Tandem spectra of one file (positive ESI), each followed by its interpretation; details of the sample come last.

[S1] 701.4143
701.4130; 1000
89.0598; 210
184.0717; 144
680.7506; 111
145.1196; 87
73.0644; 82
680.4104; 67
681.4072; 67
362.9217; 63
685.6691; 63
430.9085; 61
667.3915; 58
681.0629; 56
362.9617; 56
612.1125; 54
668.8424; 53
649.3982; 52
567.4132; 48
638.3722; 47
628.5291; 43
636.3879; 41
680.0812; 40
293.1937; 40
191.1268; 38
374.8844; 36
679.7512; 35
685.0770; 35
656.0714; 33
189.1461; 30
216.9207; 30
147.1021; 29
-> Losses from the precursor: HF to 681.4072. By mass alone: 147.1021 C7H15O3+, 89.0598 C4H9O2+. Commonly read as 89.0598 (polyethylene glycol unit), though other structures fit. tR 1245 s.

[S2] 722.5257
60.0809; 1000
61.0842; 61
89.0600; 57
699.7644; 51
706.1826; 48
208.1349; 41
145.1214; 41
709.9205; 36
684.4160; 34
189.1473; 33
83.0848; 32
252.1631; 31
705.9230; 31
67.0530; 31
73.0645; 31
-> By mass alone: 89.0600 C4H9O2+, 60.0809 C3H10N+. tR 1294 s.

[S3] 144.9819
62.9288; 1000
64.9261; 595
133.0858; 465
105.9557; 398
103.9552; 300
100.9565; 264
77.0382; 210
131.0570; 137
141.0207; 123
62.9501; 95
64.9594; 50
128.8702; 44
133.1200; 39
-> Reads as inorganic or metal-containing ion. tR 1248 s.

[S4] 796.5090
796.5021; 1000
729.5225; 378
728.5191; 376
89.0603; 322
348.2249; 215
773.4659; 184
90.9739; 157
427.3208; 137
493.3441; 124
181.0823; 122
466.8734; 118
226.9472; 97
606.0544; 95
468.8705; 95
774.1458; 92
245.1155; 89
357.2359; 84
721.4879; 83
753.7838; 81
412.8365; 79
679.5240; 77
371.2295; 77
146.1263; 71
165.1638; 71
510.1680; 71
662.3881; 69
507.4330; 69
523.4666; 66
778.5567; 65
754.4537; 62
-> By mass alone: 165.1638 C12H21+, 89.0603 C4H9O2+. Commonly read as 89.0603 (polyethylene glycol unit), though other structures fit. tR 1240 s.

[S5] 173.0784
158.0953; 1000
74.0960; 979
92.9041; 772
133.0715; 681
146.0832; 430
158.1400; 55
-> Unknown. tR 1234 s.

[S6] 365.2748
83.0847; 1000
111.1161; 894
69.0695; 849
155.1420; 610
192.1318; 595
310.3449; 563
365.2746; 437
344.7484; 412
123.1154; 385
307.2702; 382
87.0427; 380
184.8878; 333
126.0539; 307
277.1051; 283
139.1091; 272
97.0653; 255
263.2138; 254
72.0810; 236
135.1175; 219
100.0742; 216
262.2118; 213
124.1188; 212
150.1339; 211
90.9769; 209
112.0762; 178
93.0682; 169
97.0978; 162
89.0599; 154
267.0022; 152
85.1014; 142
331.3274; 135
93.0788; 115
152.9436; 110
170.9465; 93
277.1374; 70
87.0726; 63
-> By mass alone: 111.1161 C8H15+, 97.0653 C6H9O+, 83.0847 C6H11+, 72.0810 C4H10N+, 69.0695 C5H9+. tR 1248 s.

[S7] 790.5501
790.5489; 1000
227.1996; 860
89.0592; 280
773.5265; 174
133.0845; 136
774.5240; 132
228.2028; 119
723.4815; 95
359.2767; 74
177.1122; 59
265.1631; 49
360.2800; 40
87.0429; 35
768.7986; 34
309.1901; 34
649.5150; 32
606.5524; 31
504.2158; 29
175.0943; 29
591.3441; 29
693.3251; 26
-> Fragments: 773.5265 C38H77O15+, 359.2767 C20H39O5+, 265.1631 C12H25O6+, 227.1996 C14H27O2+, 177.1122 C8H17O4+, 89.0592 C4H9O2+. Likely CCCCCCCCCCCC(=O)OCCOCCOCCOCCOCCOCCOCCOCCOCCOCCOCCOCCOCCO or a close isomer (C38H76O15, [M+NH4]+). Likely class: Fatty Acyls. tR 1228 s.
Structure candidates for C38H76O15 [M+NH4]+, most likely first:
CCCCCCCCCCCC(=O)OCCOCCOCCOCCOCCOCCOCCOCCOCCOCCOCCOCCOCCO 0.70
other 0.30

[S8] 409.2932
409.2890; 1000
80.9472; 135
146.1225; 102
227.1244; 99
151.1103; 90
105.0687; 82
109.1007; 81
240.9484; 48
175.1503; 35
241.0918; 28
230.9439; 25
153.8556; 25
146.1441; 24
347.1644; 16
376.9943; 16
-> By mass alone: 109.1007 C8H13+, 105.0687 C8H9+. tR 1275 s.

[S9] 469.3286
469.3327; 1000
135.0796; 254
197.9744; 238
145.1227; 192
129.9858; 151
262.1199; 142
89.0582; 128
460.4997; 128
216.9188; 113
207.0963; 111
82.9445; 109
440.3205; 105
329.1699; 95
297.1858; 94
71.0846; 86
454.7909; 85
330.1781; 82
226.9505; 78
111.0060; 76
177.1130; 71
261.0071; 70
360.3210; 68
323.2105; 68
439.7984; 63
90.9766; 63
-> By mass alone: 145.1227 C8H17O2+, 71.0846 C5H11+. tR 1280 s.

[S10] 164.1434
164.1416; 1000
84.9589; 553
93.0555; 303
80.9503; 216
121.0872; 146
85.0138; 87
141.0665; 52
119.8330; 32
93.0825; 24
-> Tentative composition C11H18N+. tR 1304 s.

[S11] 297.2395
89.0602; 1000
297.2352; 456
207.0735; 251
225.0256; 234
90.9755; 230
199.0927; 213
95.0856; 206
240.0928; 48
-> By mass alone: 95.0856 C7H11+, 89.0602 C4H9O2+. Commonly read as 89.0602 (polyethylene glycol unit), though other structures fit. tR 1280 s.

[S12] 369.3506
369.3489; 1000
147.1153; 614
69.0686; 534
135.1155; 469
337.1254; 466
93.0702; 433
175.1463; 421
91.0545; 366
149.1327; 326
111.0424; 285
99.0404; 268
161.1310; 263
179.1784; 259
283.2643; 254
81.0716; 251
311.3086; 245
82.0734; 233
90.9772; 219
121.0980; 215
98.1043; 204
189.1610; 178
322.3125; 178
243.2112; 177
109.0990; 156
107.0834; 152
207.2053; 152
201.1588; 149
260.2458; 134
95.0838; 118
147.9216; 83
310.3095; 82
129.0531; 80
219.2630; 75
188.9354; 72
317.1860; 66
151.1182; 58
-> Tentative composition C27H45+. tR 1274 s.

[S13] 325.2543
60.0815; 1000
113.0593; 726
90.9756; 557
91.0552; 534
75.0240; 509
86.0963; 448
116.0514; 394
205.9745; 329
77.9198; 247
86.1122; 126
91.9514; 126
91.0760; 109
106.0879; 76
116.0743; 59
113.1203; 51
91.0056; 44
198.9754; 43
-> By mass alone: 91.0760 C4H11O2+, 86.0963 C5H12N+, 60.0815 C3H10N+. Commonly read as 86.0963 (leucine or isoleucine immonium), though other structures fit. tR 1288 s.

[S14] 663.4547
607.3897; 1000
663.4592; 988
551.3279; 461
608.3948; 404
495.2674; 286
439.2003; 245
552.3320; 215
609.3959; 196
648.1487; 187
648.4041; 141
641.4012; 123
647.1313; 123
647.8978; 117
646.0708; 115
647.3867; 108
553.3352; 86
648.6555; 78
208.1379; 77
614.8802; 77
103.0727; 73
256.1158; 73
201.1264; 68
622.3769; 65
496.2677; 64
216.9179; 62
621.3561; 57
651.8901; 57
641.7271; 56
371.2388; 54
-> Losses from the precursor: C4H8 to 607.3897. Ranked ion formulas (unconfirmed): C42H64O4P+ (score 0.24, explains 48%). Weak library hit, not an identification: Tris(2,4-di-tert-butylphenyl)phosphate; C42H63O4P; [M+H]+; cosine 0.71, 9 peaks. tR 1282 s.

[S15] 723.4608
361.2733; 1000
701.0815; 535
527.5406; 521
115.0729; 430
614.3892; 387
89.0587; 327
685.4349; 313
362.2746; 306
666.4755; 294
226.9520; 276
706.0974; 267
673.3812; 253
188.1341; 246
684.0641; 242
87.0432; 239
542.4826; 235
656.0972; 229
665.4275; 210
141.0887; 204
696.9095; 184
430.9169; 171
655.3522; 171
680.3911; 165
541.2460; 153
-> By mass alone: 89.0587 C4H9O2+, 87.0432 C4H7O2+. Commonly read as 89.0587 (polyethylene glycol unit), though other structures fit. tR 1228 s.

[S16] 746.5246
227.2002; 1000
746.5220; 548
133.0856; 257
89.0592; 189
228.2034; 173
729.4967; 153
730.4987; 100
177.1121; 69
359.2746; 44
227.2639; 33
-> Losses from the precursor: NH3 to 729.4967. Fragment formulas: 729.4967 C36H73O14+, 227.2002 C14H27O2+, 177.1121 C8H17O4+, 133.0856 C6H13O3+, 89.0592 C4H9O2+. Likely CCCCCCCCCCCC(=O)OCCOCCOCCOCCOCCOCCOCCOCCOCCOCCOCCOCCO or a close isomer (C36H72O14, [M+NH4]+). Likely class: Fatty Acyls. tR 1225 s.
Structure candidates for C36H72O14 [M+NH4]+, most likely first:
CCCCCCCCCCCC(=O)OCCOCCOCCOCCOCCOCCOCCOCCOCCOCCOCCOCCO 0.71
other 0.29

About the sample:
Species: Homo sapiens
Acquired on: 6540 Q-TOF LC/MS
Treatment: anti-CD3/CD28 antibodies
Time: 16 h
Material: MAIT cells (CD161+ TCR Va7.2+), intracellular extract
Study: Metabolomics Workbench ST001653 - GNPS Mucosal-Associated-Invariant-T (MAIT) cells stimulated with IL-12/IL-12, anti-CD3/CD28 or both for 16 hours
